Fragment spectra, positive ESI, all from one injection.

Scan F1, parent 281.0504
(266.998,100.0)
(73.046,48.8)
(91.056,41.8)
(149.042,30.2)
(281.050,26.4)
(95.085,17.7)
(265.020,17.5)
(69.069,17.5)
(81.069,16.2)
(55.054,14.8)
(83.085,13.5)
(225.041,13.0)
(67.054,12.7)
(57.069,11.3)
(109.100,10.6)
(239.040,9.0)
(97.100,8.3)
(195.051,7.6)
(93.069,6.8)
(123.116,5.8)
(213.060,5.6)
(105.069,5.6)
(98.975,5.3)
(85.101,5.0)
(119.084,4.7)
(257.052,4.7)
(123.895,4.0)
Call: Likely siloxane background ion. Eluted at 2.9 min.

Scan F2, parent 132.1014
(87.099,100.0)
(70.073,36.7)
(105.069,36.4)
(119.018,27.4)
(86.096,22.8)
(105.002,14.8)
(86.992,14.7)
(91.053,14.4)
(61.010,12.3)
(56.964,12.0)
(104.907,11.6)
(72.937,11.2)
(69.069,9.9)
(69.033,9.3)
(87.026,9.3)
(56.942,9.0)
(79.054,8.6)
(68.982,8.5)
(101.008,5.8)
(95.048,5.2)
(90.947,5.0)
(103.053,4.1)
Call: The ion is C6H14NO2+. Much of the strong signal is not assigned to this ion. Eluted at 2.9 min.

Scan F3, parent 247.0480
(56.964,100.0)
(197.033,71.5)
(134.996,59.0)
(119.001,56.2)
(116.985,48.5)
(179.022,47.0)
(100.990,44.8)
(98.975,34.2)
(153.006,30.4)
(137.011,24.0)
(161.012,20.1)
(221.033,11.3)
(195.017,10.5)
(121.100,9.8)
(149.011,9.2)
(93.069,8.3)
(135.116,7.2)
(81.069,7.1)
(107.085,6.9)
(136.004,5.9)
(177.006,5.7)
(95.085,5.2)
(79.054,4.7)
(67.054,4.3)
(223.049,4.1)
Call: Probably not a sample metabolite as such: calcium adduct ion, CaC8H15O6+. Eluted at 2.9 min.

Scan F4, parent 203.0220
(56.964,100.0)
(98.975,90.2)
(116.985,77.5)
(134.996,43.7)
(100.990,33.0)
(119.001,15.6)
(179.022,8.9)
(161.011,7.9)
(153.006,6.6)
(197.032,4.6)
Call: Probably not a sample metabolite as such: calcium adduct ion, CaC6H11O5+. Eluted at 2.9 min.

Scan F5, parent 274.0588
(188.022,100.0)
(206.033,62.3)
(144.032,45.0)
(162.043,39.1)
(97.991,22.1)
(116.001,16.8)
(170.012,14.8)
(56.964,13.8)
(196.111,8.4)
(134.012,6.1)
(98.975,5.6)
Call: Probably not a sample metabolite as such: calcium adduct ion, CaC9H16NO6+. Eluted at 2.9 min.

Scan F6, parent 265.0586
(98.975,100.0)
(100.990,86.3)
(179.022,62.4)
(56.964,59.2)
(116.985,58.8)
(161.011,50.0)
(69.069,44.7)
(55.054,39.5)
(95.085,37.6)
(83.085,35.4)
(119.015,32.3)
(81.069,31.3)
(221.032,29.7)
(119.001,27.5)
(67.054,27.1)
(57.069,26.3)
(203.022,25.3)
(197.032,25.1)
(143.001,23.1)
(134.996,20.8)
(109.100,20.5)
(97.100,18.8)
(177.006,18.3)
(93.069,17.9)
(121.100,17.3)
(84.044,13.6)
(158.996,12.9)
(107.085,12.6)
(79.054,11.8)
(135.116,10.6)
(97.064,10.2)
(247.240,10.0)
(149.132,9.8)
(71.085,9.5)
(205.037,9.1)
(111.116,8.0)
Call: Probably not a sample metabolite as such: calcium adduct ion, CaC8H17O7+. Eluted at 2.9 min.

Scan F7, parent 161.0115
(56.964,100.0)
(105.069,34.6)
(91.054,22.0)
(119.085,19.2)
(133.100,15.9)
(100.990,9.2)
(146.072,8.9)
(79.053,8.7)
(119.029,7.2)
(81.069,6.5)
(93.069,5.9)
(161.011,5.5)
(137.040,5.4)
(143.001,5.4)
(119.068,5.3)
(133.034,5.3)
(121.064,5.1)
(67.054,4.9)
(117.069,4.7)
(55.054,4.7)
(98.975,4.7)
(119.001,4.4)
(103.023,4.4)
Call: Formula: undetermined. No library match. Eluted at 3.0 min.

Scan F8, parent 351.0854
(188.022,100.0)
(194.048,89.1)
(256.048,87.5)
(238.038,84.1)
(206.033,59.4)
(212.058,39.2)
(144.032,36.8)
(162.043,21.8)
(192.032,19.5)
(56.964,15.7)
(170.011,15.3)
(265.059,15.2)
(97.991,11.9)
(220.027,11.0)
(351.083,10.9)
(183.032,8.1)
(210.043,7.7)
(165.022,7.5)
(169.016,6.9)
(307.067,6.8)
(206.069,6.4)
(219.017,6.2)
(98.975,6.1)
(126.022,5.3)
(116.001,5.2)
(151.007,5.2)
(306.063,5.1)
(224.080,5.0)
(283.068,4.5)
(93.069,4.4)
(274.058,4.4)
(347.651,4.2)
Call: Likely metal adduct ion. Eluted at 3.0 min.

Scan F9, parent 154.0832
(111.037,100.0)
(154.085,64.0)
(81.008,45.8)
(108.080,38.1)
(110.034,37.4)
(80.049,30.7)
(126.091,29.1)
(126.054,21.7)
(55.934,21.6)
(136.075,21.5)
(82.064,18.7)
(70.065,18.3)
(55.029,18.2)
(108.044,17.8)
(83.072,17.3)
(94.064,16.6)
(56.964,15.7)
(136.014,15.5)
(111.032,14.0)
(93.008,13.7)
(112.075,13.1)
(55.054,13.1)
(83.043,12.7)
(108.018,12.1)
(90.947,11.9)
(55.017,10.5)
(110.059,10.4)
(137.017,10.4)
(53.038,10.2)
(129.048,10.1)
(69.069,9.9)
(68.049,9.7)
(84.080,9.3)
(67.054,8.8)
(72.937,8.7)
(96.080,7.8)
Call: The ion is C6H13NNaO2+. This ion alone may not settle the call. Eluted at 3.0 min.

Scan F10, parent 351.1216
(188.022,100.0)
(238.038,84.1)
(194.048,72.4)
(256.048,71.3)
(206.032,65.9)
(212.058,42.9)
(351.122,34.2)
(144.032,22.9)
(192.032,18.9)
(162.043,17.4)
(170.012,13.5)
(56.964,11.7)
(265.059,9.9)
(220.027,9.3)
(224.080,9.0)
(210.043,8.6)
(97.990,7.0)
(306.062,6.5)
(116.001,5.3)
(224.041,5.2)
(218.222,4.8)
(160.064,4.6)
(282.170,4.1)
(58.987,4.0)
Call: Likely metal adduct ion. Eluted at 3.0 min.

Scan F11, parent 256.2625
(256.262,100.0) <precursor>
(88.075,21.9) <C4H10NO+>
(57.069,19.3) <C4H9+>
(102.090,12.8) <C5H12NO+>
(194.048,8.5)
(74.059,6.9) <C3H8NO+>
(71.085,6.7) <C5H11+>
(238.037,5.7)
(56.964,4.5)
(212.059,4.5)
(69.069,3.3) <C5H9+>
(81.069,2.9) <C6H9+>
(210.041,2.7)
(116.106,2.6) <C6H14NO+>
(97.065,2.5) <C6H9O+>
(149.140,2.5)
(225.043,2.3)
Call: Tentatively Palmitamide, CCCCCCCCCCCCCCCC(N)=O or a related isomer (C16H33NO, [M+H]+). Likely class: Fatty Acyls. Eluted at 3.0 min.
Chance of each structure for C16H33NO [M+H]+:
Palmitamide, CCCCCCCCCCCCCCCC(N)=O (0.40)
other (0.60)

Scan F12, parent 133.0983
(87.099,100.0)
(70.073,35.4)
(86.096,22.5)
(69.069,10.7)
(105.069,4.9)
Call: Low-mass fragments fit 86.096 C5H12N+, 69.069 C5H9+. Often a marker: 86.096 (leucine or isoleucine immonium); isomers are possible. Formula: undetermined. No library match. Eluted at 3.0 min.

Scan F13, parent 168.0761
(140.081,100.0) <C6H10N3O+ (CO lost)>
(55.934,38.7)
(168.077,33.2) <precursor>
(69.044,32.4) <C3H5N2+ (C4H5NO2 lost)>
(84.959,27.4)
(112.086,24.1) <C5H10N3+ (C2O2 lost)>
(91.955,23.2)
(122.059,21.4)
(150.054,19.2)
(94.064,18.6) <C6H8N+ (CH2N2O2 lost)>
(126.054,14.2) <C6H8NO2+ (CH2N2 lost)>
(114.066,14.0) <C4H8N3O+ (C3H2O lost)>
(122.095,11.9)
(119.950,11.9)
(154.024,10.7)
(67.054,10.3) <C5H7+>
(56.049,9.9) <C3H6N+>
(80.049,9.0) <C5H6N+ (C2H4N2O2 lost)>
(70.065,8.5) <C4H8N+ (C3H2N2O2 lost)>
(55.017,8.1) <C3H3O+>
(98.059,7.9) <C5H8NO+ (C2H2N2O lost)>
(73.944,7.7)
(95.048,7.6) <C6H7O+ (CH3N3O lost)>
(96.052,7.3)
(124.038,7.0) <C6H6NO2+ (CH4N2 lost)>
(68.049,6.9) <C4H6N+>
(132.043,6.8)
(79.054,6.7) <C6H7+ (CH3N3O2 lost)>
(82.065,6.6) <C5H8N+ (C2H2N2O2 lost)>
(56.964,6.4)
(80.057,6.2)
(55.054,6.0) <C4H7+>
(153.069,5.8)
(122.068,5.5)
(96.043,5.3) <C5H6NO+ (C2H4N2O lost)>
(90.947,5.1)
Call: Ion formula probably C7H10N3O2+. A better scan would help confirm this. Eluted at 3.0 min.

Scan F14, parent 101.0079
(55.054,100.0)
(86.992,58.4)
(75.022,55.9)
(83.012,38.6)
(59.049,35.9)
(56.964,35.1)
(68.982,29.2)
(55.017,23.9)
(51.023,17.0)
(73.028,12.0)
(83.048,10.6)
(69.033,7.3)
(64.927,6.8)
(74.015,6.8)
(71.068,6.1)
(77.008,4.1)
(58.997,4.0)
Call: Neutral losses: CH4O to 68.982. Formula: undetermined. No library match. Eluted at 3.0 min.

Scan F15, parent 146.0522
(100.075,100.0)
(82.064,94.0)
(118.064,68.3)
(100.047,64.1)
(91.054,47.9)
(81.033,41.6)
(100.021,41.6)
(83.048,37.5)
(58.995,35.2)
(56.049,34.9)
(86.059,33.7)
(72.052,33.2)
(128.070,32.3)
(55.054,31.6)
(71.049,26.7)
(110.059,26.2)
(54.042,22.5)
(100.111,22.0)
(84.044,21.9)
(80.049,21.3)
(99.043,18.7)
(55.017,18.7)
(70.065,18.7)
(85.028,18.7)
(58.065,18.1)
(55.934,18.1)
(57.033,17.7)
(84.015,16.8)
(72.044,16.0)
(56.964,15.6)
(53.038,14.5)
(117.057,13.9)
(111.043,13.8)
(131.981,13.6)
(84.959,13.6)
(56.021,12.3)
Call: Neutral losses: CH2O2 to 100.047, C2H2O3 to 72.052. Low-mass fragments fit 70.065 C4H8N+. Often a marker: 70.065 (proline immonium); isomers are possible. Formula: undetermined. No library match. Eluted at 3.0 min.

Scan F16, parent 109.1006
(94.041,100.0)
(81.069,47.3) <C6H9+ (C2H4 lost)>
(65.038,40.2) <C5H5+ (C3H8 lost)>
(67.054,39.6) <C5H7+ (C3H6 lost)>
(79.054,38.0) <C6H7+ (C2H6 lost)>
(91.053,37.6)
(53.038,37.4) <C4H5+ (C4H8 lost)>
(107.048,22.9)
(72.937,15.5)
(81.033,13.6)
(109.100,13.4) <precursor>
(95.048,13.0)
(66.046,10.5)
(55.054,10.2) <C4H7+ (C4H6 lost)>
(55.017,7.2)
(77.038,5.7)
(90.947,5.5)
(105.044,5.2)
Call: The ion is C8H13+. Eluted at 3.0 min.

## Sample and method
Source: Homo sapiens
Mass spectrometer: Orbitrap Fusion Lumos
Extract: cold ethanol protein precipitation
Group: suite 2 material C
Method: C18 HSS T3, positive mode
Material: plasma (NIST RM 8231 suite)
Study: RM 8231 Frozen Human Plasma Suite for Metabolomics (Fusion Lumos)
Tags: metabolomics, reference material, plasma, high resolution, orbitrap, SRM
